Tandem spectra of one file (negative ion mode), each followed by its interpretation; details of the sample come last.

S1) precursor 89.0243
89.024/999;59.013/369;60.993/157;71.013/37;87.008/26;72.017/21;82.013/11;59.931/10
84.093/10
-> C3H5O3-; most likely C3H6O3 as [M-H]-. No structure assigned. Confidence 0.88.
Peaks:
  89.024 precursor
  71.013 C3H3O2- loss of H2O
  60.993 CHO3- loss of C2H4
  59.013 C2H3O2- loss of CH2O
Ranked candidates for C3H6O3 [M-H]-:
  3-hydroxypropionic acid, O=C(O)CCO (49%)
  Dihydroxyacetone, O=C(CO)CO (14%)
  oxetane-2,2-diol, OC1(O)CCO1 (3%)
  other (34%)

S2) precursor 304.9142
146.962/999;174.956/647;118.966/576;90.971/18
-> Reads as inorganic or metal-containing ion. Confidence 0.80.

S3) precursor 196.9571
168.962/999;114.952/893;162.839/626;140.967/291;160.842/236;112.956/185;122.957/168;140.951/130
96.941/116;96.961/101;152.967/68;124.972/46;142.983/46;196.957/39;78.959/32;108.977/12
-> Reads as inorganic or metal-containing ion. Confidence 0.80.

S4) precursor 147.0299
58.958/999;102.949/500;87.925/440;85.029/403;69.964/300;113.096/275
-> Best ion formula, uncertain: C5H7O5-. The call may need more than this one scan. Some main peaks are unassigned, so the spectrum may be mixed.

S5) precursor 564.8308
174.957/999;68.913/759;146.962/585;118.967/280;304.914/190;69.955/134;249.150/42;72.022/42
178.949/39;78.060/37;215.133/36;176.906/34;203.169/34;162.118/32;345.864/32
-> Reads as inorganic or metal-containing ion. Confidence 0.65.

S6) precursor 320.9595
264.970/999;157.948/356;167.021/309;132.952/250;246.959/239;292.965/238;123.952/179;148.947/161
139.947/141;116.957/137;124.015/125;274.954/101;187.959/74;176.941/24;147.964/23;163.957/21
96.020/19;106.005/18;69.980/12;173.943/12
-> Reads as inorganic or metal-containing ion. Confidence 0.80.

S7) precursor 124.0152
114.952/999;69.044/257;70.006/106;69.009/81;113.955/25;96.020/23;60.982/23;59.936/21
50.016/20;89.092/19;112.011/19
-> Reads as inorganic or metal-containing ion. Confidence 0.80.

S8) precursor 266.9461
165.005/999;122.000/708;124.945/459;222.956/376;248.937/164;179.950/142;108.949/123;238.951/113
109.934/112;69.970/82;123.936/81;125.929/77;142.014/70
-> Reads as inorganic or metal-containing ion. Confidence 0.65.

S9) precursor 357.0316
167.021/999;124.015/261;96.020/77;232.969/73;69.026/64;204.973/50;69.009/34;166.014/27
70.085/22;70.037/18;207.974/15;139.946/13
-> Tentative formulas, best first: C11H9N4O10- (76% of fragment height). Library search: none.

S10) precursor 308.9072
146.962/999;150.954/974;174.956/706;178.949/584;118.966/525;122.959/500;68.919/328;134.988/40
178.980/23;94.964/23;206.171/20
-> Reads as inorganic or metal-containing ion. Confidence 0.80.

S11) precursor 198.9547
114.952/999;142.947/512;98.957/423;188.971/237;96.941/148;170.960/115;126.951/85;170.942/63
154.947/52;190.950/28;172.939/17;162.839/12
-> Reads as inorganic or metal-containing ion. Confidence 0.80.

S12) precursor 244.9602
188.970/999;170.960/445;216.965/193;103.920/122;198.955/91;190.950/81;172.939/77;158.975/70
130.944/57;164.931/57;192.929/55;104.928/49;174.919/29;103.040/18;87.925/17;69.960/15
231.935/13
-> Reads as inorganic or metal-containing ion. Confidence 0.65.

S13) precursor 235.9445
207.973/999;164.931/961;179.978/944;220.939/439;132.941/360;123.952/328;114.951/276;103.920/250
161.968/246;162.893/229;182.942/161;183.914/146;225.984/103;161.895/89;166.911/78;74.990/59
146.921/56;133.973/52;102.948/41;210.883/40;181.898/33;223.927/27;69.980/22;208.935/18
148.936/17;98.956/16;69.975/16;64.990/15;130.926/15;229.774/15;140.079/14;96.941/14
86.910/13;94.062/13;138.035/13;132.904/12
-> Reads as inorganic or metal-containing ion. Confidence 0.65.

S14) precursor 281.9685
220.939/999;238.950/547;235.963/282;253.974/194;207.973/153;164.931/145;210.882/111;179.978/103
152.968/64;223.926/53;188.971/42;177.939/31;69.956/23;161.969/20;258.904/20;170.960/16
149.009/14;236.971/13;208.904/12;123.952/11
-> Reads as inorganic or metal-containing ion. Confidence 0.65.

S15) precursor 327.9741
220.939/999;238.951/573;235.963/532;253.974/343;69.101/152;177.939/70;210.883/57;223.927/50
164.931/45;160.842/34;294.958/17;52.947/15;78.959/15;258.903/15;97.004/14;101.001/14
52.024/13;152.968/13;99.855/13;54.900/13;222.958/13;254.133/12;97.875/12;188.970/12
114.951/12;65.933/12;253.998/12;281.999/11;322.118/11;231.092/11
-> Reads as inorganic or metal-containing ion. Confidence 0.65.

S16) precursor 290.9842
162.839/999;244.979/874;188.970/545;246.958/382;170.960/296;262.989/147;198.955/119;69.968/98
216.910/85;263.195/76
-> Reads as inorganic or metal-containing ion. Confidence 0.65.
